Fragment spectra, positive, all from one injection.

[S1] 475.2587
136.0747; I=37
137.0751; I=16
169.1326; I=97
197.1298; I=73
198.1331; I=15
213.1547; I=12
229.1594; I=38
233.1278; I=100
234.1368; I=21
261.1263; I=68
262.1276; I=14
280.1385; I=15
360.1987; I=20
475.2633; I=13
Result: Likely formula C24H34N4O6 ([M+H]+, ion C24H35N4O6+). Class: Polypeptides. This scan alone may not settle the call. Observed at 140 s.
Peak formulas, by exact mass: m/z 136.0747 C8H10NO+; m/z 169.1326 C9H17N2O+; m/z 197.1298 C10H17N2O2+; m/z 229.1594 C16H21O+; m/z 233.1278 C13H17N2O2+
Possible structures for C24H34N4O6 [M+H]+ (probability): CC(C)C(N)C(=O)N1CCCC1C(=O)NC(Cc1ccc(O)cc1)C(=O)N1CCCC1C(=O)O (in silico), p=15%; not listed, p=85%

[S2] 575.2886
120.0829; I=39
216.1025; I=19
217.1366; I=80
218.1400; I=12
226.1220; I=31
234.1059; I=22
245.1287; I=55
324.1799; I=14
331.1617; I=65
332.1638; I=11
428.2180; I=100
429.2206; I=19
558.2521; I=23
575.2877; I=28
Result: [M+H]+ of C27H38N6O8; a weak lead is NC(=O)CCC(NC(=O)C1CCCN1C(=O)C1CCCN1C(=O)C(N)Cc1ccccc1)C(=O)NC(CO)C(=O)O or something close to it. This scan alone may not settle the call. Observed at 141 s.
Peak formulas, by exact mass: m/z 216.1025 C13H14NO2+; m/z 226.1220 C15H16NO+; m/z 234.1059 C8H16N3O5+; m/z 245.1287 C14H17N2O2+; m/z 558.2521 C27H36N5O8+ (loss of NH3); m/z 575.2877 C27H39N6O8+ (precursor)
Possible structures for C27H38N6O8 [M+H]+ (probability): NC(=O)CCC(NC(=O)C1CCCN1C(=O)C1CCCN1C(=O)C(N)Cc1ccccc1)C(=O)NC(CO)C(=O)O, p=55%; not listed, p=45%

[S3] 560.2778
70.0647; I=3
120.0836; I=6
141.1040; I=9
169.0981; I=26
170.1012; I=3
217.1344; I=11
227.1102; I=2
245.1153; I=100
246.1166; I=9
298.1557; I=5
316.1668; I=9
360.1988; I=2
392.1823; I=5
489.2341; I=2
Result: [M+H]+ of C27H37N5O8; probably CC(N)C(=O)N1CCCC1C(=O)NC(Cc1ccccc1)C(=O)N1CCCC1C(=O)NC(CCC(=O)O)C(=O)O or a near isomer. Observed at 141 s.
Peak formulas, by exact mass: m/z 141.1040 C7H13N2O+; m/z 169.0981 C8H13N2O2+; m/z 217.1344 C13H17N2O+
Possible structures for C27H37N5O8 [M+H]+ (probability): CC(N)C(=O)N1CCCC1C(=O)NC(Cc1ccccc1)C(=O)N1CCCC1C(=O)NC(CCC(=O)O)C(=O)O, p=75%; not listed, p=25%

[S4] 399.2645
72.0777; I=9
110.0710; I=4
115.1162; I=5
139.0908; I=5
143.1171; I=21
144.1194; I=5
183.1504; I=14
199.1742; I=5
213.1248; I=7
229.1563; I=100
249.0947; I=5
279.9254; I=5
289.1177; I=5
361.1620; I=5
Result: Likely formula C19H34N4O5 ([M+H]+, ion C19H35N4O5+). This scan alone may not settle the call. Observed at 142 s.
Peak formulas, by exact mass: m/z 110.0710 C5H8N3+; m/z 143.1171 C7H15N2O+; m/z 183.1504 C10H19N2O+; m/z 213.1248 C10H17N2O3+
Possible structures for C19H34N4O5 [M+H]+ (probability): CCC(C)C(NC(=O)C1CCCN1C(=O)C(NC(=O)C(C)N)C(C)C)C(=O)O, p=11%; not listed, p=89%

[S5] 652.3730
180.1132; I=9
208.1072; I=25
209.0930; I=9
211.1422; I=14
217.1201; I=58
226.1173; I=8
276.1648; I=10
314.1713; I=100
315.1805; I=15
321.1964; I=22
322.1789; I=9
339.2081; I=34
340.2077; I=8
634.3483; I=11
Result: Likely formula C30H49N7O9 ([M+H]+, ion C30H50N7O9+). Class: Polypeptides. Observed at 144 s.
Peak formulas, by exact mass: m/z 180.1132 C9H14N3O+; m/z 208.1072 C10H14N3O2+; m/z 209.0930 C10H13N2O3+; m/z 226.1173 C10H16N3O3+; m/z 276.1648 C10H22N5O4+; m/z 321.1964 C21H25N2O+; m/z 634.3483 C30H48N7O8+ (loss of H2O)
Possible structures for C30H49N7O9 [M+H]+ (probability): CC(C)CC(NC(=O)C1CCCN1C(=O)C(N)CCC(N)=O)C(=O)N1CCCC1C(=O)N1CCCC1C(=O)NC(C(=O)O)C(C)O (in silico), p=13%; not listed, p=87%

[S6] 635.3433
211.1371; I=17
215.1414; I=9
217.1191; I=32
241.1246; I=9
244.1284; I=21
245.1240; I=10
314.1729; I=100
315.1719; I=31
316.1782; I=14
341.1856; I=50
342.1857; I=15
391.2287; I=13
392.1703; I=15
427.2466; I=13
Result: Tentative composition C30H47N6O9+. This scan alone may not settle the call. Observed at 144 s.
Peak formulas, by exact mass: m/z 244.1284 C10H18N3O4+; m/z 245.1240 C9H17N4O4+

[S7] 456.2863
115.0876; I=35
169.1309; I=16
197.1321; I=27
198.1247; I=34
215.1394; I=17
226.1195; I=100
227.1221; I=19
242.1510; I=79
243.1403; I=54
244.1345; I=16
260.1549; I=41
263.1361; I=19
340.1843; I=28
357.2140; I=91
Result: Likely formula C21H37N5O6 ([M+H]+, ion C21H38N5O6+). This scan alone may not settle the call. Observed at 146 s.
Peak formulas, by exact mass: m/z 115.0876 C5H11N2O+; m/z 197.1321 C15H17+; m/z 198.1247 C9H16N3O2+; m/z 215.1394 C10H19N2O3+; m/z 226.1195 C10H16N3O3+; m/z 242.1510 C11H20N3O3+; m/z 243.1403 C16H19O2+; m/z 244.1345 C15H18NO2+; m/z 340.1843 C16H26N3O5+; m/z 357.2140 C16H29N4O5+ (loss of C5H9NO)
Possible structures for C21H37N5O6 [M+H]+ (probability): CC(C)CC(NC(=O)C(CCC(N)=O)NC(=O)C1CCCN1C(=O)C(N)C(C)C)C(=O)O (in silico), p=12%; CCC(C)C(NC(=O)C(CCC(N)=O)NC(=O)C1CCCN1C(=O)C(N)C(C)C)C(=O)O (in silico), p=4%; not listed, p=84%

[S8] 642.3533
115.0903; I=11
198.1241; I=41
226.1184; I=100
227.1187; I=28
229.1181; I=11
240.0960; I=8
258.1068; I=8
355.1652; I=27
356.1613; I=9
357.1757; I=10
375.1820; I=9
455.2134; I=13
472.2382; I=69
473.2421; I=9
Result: Tentative composition C28H48N7O10+. This scan alone may not settle the call. Observed at 146 s.
Peak formulas, by exact mass: m/z 198.1241 C9H16N3O2+; m/z 226.1184 C10H16N3O3+; m/z 227.1187 C14H15N2O+; m/z 355.1652 C15H23N4O6+

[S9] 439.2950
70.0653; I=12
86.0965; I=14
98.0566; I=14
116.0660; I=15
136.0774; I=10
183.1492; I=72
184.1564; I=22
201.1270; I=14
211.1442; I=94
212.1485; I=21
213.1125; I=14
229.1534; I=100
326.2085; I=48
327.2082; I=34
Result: Likely formula C22H38N4O5 ([M+H]+, ion C22H39N4O5+). Class: Polypeptides. This scan alone may not settle the call. Observed at 146 s.
Peak formulas, by exact mass: m/z 70.0653 C4H8N+; m/z 86.0965 C5H12N+; m/z 136.0774 C8H10NO+; m/z 183.1492 C10H19N2O+; m/z 201.1270 C14H17O+; m/z 211.1442 C11H19N2O2+; m/z 229.1534 C11H21N2O3+; m/z 327.2082 C20H27N2O2+

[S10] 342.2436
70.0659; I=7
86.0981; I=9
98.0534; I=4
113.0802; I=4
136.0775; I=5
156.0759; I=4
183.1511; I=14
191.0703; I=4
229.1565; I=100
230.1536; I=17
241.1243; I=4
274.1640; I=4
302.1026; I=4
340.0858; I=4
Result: Likely formula C17H31N3O4 ([M+H]+, ion C17H32N3O4+). This scan alone may not settle the call. Observed at 147 s.
Peak formulas, by exact mass: m/z 70.0659 C4H8N+; m/z 86.0981 C5H12N+; m/z 136.0775 C8H10NO+; m/z 156.0759 C6H10N3O2+; m/z 183.1511 C10H19N2O+; m/z 230.1536 C15H20NO+

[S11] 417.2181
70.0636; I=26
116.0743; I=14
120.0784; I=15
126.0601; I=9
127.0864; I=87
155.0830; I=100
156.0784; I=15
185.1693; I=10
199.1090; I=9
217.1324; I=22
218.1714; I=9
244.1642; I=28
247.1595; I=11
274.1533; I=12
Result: Likely formula C21H28N4O5 ([M+H]+, ion C21H29N4O5+). This scan alone may not settle the call. Observed at 152 s.
Peak formulas, by exact mass: m/z 70.0636 C4H8N+; m/z 127.0864 C6H11N2O+; m/z 155.0830 C7H11N2O2+; m/z 199.1090 C9H15N2O3+; m/z 217.1324 C13H17N2O+; m/z 244.1642 C11H22N3O3+; m/z 274.1533 C15H20N3O2+
Possible structures for C21H28N4O5 [M+H]+ (probability): NC(Cc1ccccc1)C(=O)N1CCCC1C(=O)NCC(=O)N1CCCC1C(=O)O, p=15%; NCC(=O)N1CCCC1C(=O)NC(Cc1ccccc1)C(=O)N1CCCC1C(=O)O (in silico), p=3%; O=C(CNC(=O)C1CCCN1)NC(Cc1ccccc1)C(=O)N1CCCC1C(=O)O (in silico), p=3%; not listed, p=79%

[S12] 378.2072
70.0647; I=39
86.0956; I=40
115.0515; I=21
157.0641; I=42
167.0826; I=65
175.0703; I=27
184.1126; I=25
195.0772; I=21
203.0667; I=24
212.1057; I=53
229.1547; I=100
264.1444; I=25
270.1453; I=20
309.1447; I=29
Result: Tentative composition C19H28N3O5+. This scan alone may not settle the call. Observed at 156 s.
Peak formulas, by exact mass: m/z 70.0647 C4H8N+; m/z 86.0956 C5H12N+; m/z 115.0515 C4H7N2O2+; m/z 157.0641 C11H9O+; m/z 167.0826 C8H11N2O2+; m/z 175.0703 C6H11N2O4+; m/z 184.1126 C13H14N+; m/z 195.0772 C9H11N2O3+; m/z 203.0667 C7H11N2O5+; m/z 212.1057 C14H14NO+; m/z 229.1547 C11H21N2O3+; m/z 270.1453 C12H20N3O4+; m/z 309.1447 C15H21N2O5+ (loss of C4H7N)

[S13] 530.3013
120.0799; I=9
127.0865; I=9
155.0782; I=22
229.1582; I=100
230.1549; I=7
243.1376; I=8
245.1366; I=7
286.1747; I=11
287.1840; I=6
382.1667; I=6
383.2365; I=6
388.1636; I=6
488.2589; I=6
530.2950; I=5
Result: Likely formula C27H39N5O6 ([M+H]+, ion C27H40N5O6+). This scan alone may not settle the call. Observed at 156 s.
Peak formulas, by exact mass: m/z 120.0799 C8H10N+; m/z 127.0865 C6H11N2O+; m/z 229.1582 C16H21O+; m/z 230.1549 C15H20NO+; m/z 243.1376 C16H19O2+; m/z 245.1366 C12H21O5+; m/z 382.1667 C22H24NO5+; m/z 388.1636 C18H22N5O5+; m/z 530.2950 C27H40N5O6+ (precursor)
Possible structures for C27H39N5O6 [M+H]+ (probability): CCC(C)C(NC(=O)C1CCCN1C(=O)CNC(=O)C1CCCN1C(=O)C(N)Cc1ccccc1)C(=O)O, p=26%; CC(C)CC(NC(=O)C1CCCN1C(=O)CNC(=O)C1CCCN1C(=O)C(N)Cc1ccccc1)C(=O)O (in silico), p=6%; CCC(C)C(NC(=O)C1CCCN1C(=O)C(Cc1ccccc1)NC(=O)C1CCCN1C(=O)CN)C(=O)O, p=3%; not listed, p=65%

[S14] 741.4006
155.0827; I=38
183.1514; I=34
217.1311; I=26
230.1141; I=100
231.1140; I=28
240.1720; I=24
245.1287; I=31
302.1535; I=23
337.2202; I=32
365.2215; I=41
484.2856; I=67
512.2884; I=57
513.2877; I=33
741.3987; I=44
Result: [M+H]+ of C36H52N8O9; a weak lead is CCC(C)C(NC(=O)C1CCCN1C(=O)CNC(=O)C1CCCN1C(=O)C(N)Cc1ccccc1)C(=O)N1CCCC1C(=O)NC(CC(N)=O)C(=O)O or something close to it. Observed at 156 s.
Peak formulas, by exact mass: m/z 155.0827 C7H11N2O2+; m/z 741.3987 C36H53N8O9+ (precursor)
Possible structures for C36H52N8O9 [M+H]+ (probability): CCC(C)C(NC(=O)C1CCCN1C(=O)CNC(=O)C1CCCN1C(=O)C(N)Cc1ccccc1)C(=O)N1CCCC1C(=O)NC(CC(N)=O)C(=O)O, p=62%; CC(C)CC(NC(=O)C1CCCN1C(=O)CNC(=O)C1CCCN1C(=O)C(N)Cc1ccccc1)C(=O)N1CCCC1C(=O)NC(CC(N)=O)C(=O)O (in silico), p=3%; not listed, p=35%

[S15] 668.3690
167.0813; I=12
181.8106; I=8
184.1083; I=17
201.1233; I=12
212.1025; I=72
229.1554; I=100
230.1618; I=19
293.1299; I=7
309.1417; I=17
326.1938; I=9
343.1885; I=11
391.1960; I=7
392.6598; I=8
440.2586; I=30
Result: Tentative composition C29H50N9O9+. This scan alone may not settle the call. Observed at 157 s.
Peak formulas, by exact mass: m/z 167.0813 C8H11N2O2+; m/z 184.1083 C8H14N3O2+; m/z 201.1233 C9H17N2O3+; m/z 229.1554 C11H21N2O3+; m/z 230.1618 C9H20N5O2+

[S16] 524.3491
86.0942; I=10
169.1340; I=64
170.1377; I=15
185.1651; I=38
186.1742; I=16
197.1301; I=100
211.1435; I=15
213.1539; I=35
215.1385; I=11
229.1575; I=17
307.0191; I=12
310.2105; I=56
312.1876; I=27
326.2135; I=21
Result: Likely formula C26H45N5O6 ([M+H]+, ion C26H46N5O6+). Class: Polypeptides. This scan alone may not settle the call. Observed at 160 s.
Peak formulas, by exact mass: m/z 169.1340 C9H17N2O+; m/z 185.1651 C10H21N2O+; m/z 211.1435 C11H19N2O2+; m/z 215.1385 C10H19N2O3+; m/z 229.1575 C16H21O+; m/z 312.1876 C10H26N5O6+
Possible structures for C26H45N5O6 [M+H]+ (probability): CC(C)CC(NC(=O)C(N)C(C)C)C(=O)N1CCCC1C(=O)NC(C(=O)N1CCCC1C(=O)O)C(C)C, p=48%; CCC(C)C(NC(=O)C(N)C(C)C)C(=O)N1CCCC1C(=O)NC(C(=O)N1CCCC1C(=O)O)C(C)C (in silico), p=3%; not listed, p=49%

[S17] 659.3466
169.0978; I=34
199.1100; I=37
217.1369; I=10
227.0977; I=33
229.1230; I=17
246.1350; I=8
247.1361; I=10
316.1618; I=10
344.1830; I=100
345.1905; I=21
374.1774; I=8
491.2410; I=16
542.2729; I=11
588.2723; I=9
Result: Likely formula C32H46N6O9 ([M+H]+, ion C32H47N6O9+). Class: Carboxylic acids and derivatives. This scan alone may not settle the call. Observed at 161 s.
Peak formulas, by exact mass: m/z 169.0978 C8H13N2O2+; m/z 227.0977 C5H15N4O6+; m/z 588.2723 C28H38N5O9+ (loss of C4H9N)
Possible structures for C32H46N6O9 [M+H]+ (probability): CC(N)C(=O)N1CCCC1C(=O)NC(Cc1ccccc1)C(=O)N1CCCC1C(=O)NC(CCC(=O)O)C(=O)NC(C(=O)O)C(C)C (in silico), p=20%; not listed, p=80%

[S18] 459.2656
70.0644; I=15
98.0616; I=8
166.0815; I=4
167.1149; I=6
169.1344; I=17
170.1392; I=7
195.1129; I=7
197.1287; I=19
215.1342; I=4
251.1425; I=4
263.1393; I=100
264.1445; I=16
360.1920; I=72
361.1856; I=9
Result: Tentative composition C24H35N4O5+. This scan alone may not settle the call. Observed at 164 s.
Peak formulas, by exact mass: m/z 70.0644 C4H8N+; m/z 98.0616 C5H8NO+; m/z 166.0815 C4H12N3O4+; m/z 167.1149 C4H15N4O3+; m/z 169.1344 C9H17N2O+; m/z 195.1129 C10H15N2O2+; m/z 197.1287 C10H17N2O2+; m/z 251.1425 C18H19O+; m/z 263.1393 C14H19N2O3+; m/z 360.1920 C19H26N3O4+ (loss of C5H9NO); m/z 361.1856 C18H25N4O4+ (loss of C6H10O)
Possible structures for C24H34N4O5 [M+H]+ (probability): CC(C)C(N)C(=O)N1CCCC1C(=O)N1CCCC1C(=O)NC(Cc1ccccc1)C(=O)O (in silico), p=8%; CC(C)C(NC(=O)C1CCCN1)C(=O)N1CCCC1C(=O)NC(Cc1ccccc1)C(=O)O (in silico), p=3%; not listed, p=89%

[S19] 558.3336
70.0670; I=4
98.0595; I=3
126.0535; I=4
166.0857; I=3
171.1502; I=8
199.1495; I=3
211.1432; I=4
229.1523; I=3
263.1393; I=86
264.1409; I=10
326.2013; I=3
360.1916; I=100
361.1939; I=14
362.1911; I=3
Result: [M+H]+ of C29H43N5O6; probably CC(C)C(N)C(=O)NC(C(=O)N1CCCC1C(=O)N1CCCC1C(=O)NC(Cc1ccccc1)C(=O)O)C(C)C or a near isomer. Class: Polypeptides. Observed at 165 s.
Peak formulas, by exact mass: m/z 70.0670 C4H8N+; m/z 171.1502 C9H19N2O+; m/z 263.1393 C14H19N2O3+
Possible structures for C29H43N5O6 [M+H]+ (probability): CC(C)C(N)C(=O)NC(C(=O)N1CCCC1C(=O)N1CCCC1C(=O)NC(Cc1ccccc1)C(=O)O)C(C)C, p=77%; not listed, p=23%

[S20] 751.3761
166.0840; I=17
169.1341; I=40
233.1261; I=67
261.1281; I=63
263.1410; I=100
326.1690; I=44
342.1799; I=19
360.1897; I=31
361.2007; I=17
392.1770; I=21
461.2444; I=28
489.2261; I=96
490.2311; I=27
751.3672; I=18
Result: Tentative composition C38H51N6O10+. This scan alone may not settle the call. Observed at 171 s.
Peak formulas, by exact mass: m/z 169.1341 C9H17N2O+; m/z 751.3672 C38H51N6O10+ (precursor)
Possible structures for C38H50N6O10 [M+H]+ (probability): CC(C)C(NC(=O)C1CCCN1C(=O)C(N)Cc1ccc(O)cc1)C(=O)NC(CCC(=O)O)C(=O)N1CCCC1C(=O)NC(Cc1ccccc1)C(=O)O, p=49%; not listed, p=51%

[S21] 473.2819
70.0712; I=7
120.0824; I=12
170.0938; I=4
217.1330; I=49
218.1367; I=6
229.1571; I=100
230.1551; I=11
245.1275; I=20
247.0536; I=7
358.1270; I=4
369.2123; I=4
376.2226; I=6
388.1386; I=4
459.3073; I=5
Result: Likely formula C25H36N4O5 ([M+H]+, ion C25H37N4O5+). This scan alone may not settle the call. Observed at 173 s.
Peak formulas, by exact mass: m/z 120.0824 C8H10N+; m/z 217.1330 C13H17N2O+; m/z 230.1551 C15H20NO+; m/z 245.1275 C14H17N2O2+; m/z 369.2123 C17H29N4O5+; m/z 376.2226 C20H30N3O4+ (loss of C5H7NO)
Possible structures for C25H36N4O5 [M+H]+ (probability): CCC(C)C(NC(=O)C1CCCN1C(=O)C(Cc1ccccc1)NC(=O)C1CCCN1)C(=O)O (in silico), p=14%; not listed, p=86%

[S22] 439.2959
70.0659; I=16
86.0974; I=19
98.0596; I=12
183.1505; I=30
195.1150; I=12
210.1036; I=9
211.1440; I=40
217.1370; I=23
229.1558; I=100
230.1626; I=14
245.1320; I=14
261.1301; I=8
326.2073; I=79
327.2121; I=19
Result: Tentative composition C22H39N4O5+. This scan alone may not settle the call. Observed at 173 s.
Peak formulas, by exact mass: m/z 70.0659 C4H8N+; m/z 86.0974 C5H12N+; m/z 98.0596 C5H8NO+; m/z 183.1505 C10H19N2O+; m/z 210.1036 C13H12N3+; m/z 211.1440 C11H19N2O2+; m/z 229.1558 C11H21N2O3+; m/z 326.2073 C16H28N3O4+

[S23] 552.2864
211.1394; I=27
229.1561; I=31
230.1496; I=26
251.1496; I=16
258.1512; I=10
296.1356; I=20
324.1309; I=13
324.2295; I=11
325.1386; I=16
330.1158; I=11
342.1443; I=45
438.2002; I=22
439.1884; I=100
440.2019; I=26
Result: Tentative composition C27H39N5NaO6+. This ion alone may not settle the call. Observed at 177 s.

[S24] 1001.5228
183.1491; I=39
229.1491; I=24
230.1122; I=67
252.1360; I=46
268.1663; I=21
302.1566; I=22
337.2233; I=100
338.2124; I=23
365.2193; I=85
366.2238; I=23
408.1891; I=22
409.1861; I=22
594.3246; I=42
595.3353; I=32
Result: [M+H]+ of C50H68N10O12; a weak lead is CCC(C)C(NC(=O)C1CCCN1C(=O)CNC(=O)C1CCCN1C(=O)C(Cc1ccccc1)NC(=O)C1CCCN1C(=O)C(N)Cc1ccc(O)cc1)C(=O)N1CCCC1C(=O)NC(CC(N)=O)C(=O)O or something close to it. This scan alone may not settle the call. Observed at 177 s.
Peak formulas, by exact mass: m/z 183.1491 C10H19N2O+; m/z 268.1663 C13H22N3O3+
Possible structures for C50H68N10O12 [M+H]+ (probability): CCC(C)C(NC(=O)C1CCCN1C(=O)CNC(=O)C1CCCN1C(=O)C(Cc1ccccc1)NC(=O)C1CCCN1C(=O)C(N)Cc1ccc(O)cc1)C(=O)N1CCCC1C(=O)NC(CC(N)=O)C(=O)O, p=24%; not listed, p=76%

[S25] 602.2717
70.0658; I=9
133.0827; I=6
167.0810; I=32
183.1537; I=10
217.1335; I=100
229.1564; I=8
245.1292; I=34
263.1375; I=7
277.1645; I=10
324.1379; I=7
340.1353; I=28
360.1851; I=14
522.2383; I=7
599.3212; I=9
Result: Likely formula C29H39N5O7S ([M+H]+, ion C29H40N5O7S+). This scan alone may not settle the call. Observed at 179 s.
Peak formulas, by exact mass: m/z 70.0658 C4H8N+; m/z 167.0810 C8H11N2O2+; m/z 217.1335 C13H17N2O+
Possible structures for C29H39N5O7S [M+H]+ (probability): CSCCC(NC(=O)C1CCC(=O)N1)C(=O)N1CCCC1C(=O)NC(Cc1ccccc1)C(=O)N1CCCC1C(=O)O (in silico), p=14%; not listed, p=86%

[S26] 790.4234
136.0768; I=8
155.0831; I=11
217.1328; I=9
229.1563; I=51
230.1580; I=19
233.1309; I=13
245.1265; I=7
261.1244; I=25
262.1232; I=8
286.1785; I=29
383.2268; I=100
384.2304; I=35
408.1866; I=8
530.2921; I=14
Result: [M+H]+ of C41H55N7O9; a weak lead is CCC(C)C(NC(=O)C1CCCN1C(=O)CNC(=O)C1CCCN1C(=O)C(Cc1ccccc1)NC(=O)C1CCCN1C(=O)C(N)Cc1ccc(O)cc1)C(=O)O or something close to it. Observed at 183 s.
Peak formulas, by exact mass: m/z 136.0768 C8H10NO+; m/z 155.0831 C7H11N2O2+; m/z 217.1328 C13H17N2O+
Possible structures for C41H55N7O9 [M+H]+ (probability): CCC(C)C(NC(=O)C1CCCN1C(=O)CNC(=O)C1CCCN1C(=O)C(Cc1ccccc1)NC(=O)C1CCCN1C(=O)C(N)Cc1ccc(O)cc1)C(=O)O, p=69%; not listed, p=31%

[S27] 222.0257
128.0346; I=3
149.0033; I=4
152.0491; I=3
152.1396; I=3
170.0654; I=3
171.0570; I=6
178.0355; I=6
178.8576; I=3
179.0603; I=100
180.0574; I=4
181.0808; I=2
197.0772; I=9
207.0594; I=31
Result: Likely calcium adduct ion: CaC9H12NOS+. Observed at 202 s.

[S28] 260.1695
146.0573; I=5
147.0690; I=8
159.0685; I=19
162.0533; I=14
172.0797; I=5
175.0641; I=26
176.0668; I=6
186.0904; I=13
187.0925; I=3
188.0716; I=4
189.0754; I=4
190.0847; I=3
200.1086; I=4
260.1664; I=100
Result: Likely calcium adduct ion: CaC15H26N+. Observed at 212 s.

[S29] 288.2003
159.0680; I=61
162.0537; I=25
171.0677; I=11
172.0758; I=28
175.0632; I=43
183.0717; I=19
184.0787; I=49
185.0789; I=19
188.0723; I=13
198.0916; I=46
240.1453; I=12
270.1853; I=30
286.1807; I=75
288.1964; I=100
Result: Tentative composition C18H26NO2+. Observed at 235 s.

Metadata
Species: Pseudomonas aeruginosa
Instrument: microTOF LC
Preparation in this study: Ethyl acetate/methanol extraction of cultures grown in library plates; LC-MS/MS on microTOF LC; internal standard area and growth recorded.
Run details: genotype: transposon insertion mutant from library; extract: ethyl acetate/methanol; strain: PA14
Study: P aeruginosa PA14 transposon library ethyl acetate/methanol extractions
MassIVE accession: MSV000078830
